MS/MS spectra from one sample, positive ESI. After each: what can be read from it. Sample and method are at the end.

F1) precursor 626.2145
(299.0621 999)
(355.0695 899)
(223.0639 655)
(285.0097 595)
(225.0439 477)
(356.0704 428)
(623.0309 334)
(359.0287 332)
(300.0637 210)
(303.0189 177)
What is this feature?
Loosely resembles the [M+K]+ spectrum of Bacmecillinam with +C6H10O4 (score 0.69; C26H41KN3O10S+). tR 9.3 min.

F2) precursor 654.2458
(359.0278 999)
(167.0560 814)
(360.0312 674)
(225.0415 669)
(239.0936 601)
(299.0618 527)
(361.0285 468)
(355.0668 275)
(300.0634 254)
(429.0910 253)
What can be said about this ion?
Likely siloxane background ion. tR 9.3 min.

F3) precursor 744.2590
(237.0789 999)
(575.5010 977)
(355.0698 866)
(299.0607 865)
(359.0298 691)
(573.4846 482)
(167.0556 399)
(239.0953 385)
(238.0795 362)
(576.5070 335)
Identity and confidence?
Likely siloxane background ion. tR 9.3 min.

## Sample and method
Acquired on: maXis
Sample: run type: blank; method: C18 reversed phase LC, maXis Q-TOF, ESI positive
Project: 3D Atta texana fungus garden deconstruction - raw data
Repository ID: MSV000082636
